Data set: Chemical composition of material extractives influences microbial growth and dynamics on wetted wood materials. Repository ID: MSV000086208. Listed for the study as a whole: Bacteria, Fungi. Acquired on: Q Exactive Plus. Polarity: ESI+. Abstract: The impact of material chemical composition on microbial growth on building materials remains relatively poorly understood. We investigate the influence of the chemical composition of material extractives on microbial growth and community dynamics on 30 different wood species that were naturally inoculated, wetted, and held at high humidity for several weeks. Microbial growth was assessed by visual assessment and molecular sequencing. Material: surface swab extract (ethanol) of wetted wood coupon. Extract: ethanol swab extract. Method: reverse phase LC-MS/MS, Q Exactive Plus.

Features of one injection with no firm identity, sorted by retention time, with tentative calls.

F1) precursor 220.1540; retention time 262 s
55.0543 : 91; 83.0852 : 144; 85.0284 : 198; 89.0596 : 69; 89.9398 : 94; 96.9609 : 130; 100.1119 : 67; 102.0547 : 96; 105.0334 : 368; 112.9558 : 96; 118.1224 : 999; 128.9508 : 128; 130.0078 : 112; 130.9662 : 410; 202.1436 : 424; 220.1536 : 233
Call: Low-mass fragments fit 118.1224 C6H16NO+, 102.0547 C4H8NO2+, 100.1119 C6H14N+, 89.0596 C4H9O2+, 83.0852 C6H11+, 55.0543 C4H7+.

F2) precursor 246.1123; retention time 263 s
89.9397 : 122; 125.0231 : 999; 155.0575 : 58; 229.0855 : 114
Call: Unknown.

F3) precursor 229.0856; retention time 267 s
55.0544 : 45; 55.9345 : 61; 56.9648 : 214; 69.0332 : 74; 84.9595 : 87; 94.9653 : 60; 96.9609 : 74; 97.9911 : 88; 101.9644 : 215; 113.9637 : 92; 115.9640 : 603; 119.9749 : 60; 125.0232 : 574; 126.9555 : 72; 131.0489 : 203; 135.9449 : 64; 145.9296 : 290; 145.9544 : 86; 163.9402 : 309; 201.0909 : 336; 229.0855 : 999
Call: Low-mass fragments fit 55.0544 C4H7+.

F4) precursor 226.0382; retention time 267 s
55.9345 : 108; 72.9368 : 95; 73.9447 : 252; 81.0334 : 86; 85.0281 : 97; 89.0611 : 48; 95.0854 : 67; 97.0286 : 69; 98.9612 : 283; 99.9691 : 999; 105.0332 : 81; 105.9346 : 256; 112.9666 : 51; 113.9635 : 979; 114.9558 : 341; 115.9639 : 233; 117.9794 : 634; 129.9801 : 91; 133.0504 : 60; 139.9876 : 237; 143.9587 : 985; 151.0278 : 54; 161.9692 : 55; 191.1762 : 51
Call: Low-mass fragments fit 85.0281 C4H5O2+.

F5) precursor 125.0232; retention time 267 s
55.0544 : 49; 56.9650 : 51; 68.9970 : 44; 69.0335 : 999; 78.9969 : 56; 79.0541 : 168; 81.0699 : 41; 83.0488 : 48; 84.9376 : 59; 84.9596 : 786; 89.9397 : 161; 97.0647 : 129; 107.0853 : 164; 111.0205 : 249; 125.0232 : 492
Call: Unassigned.

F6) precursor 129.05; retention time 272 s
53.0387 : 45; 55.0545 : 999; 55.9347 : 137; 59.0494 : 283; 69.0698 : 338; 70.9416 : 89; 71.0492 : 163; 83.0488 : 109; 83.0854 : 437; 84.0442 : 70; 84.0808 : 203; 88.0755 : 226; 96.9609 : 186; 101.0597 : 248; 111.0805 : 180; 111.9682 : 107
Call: Low-mass fragments fit 69.0698 C5H9+, 55.0545 C4H7+.

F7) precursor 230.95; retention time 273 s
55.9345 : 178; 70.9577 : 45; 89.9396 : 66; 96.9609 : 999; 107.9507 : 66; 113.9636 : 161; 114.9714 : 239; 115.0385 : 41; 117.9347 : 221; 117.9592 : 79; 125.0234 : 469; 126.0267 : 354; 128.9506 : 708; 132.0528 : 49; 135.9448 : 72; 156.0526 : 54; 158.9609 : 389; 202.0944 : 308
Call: Likely inorganic or metal-containing ion. (p = 0.80)

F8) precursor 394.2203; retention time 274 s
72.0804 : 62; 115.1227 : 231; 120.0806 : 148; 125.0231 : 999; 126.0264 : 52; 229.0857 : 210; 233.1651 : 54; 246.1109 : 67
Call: Low-mass fragments fit 120.0806 C8H10N+, 115.1227 C6H15N2+, 72.0804 C4H10N+.

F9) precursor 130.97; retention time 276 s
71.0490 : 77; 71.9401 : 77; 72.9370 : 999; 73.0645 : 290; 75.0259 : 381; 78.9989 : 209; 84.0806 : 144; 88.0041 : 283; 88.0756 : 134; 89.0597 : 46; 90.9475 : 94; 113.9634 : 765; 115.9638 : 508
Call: Unassigned.

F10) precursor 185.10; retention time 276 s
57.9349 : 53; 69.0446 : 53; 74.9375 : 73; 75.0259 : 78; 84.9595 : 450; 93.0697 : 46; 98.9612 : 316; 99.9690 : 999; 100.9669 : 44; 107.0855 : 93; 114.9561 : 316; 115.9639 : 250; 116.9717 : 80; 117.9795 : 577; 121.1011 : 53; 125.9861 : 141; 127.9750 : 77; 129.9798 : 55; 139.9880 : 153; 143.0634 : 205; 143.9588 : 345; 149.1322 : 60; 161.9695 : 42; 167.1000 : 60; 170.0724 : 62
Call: Low-mass fragments fit 121.1011 C9H13+, 107.0855 C8H11+.

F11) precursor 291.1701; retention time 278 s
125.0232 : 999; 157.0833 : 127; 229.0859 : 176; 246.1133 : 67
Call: No annotation.

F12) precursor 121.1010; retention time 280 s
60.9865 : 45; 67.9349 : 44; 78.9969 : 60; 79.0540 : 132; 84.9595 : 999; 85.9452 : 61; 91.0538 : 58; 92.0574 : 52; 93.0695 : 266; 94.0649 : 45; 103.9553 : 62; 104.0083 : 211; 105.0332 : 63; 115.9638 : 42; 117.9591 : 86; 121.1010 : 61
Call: Low-mass fragments fit 93.0695 C7H9+, 91.0538 C7H7+, 79.0540 C6H7+.

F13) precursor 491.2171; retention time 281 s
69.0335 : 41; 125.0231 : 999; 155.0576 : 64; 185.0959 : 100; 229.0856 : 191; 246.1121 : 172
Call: No annotation.

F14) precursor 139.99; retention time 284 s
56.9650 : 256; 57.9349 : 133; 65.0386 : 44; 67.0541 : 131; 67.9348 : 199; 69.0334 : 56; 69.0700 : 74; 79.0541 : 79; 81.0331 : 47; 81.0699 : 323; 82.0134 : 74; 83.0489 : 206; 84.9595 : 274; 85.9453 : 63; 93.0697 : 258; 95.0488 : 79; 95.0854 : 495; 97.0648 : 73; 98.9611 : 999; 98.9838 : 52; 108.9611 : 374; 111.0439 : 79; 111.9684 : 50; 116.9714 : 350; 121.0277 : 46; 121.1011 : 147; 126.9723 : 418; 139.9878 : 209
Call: Not annotated.

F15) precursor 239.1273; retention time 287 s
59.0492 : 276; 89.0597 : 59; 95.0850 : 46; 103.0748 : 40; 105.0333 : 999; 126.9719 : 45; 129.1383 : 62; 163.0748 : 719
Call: Low-mass fragments fit 129.1383 C7H17N2+, 89.0597 C4H9O2+, 59.0492 C3H7O+.

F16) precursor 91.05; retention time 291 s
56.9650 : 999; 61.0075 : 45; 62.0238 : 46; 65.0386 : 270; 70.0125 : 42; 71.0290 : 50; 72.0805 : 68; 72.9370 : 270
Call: Unassigned.
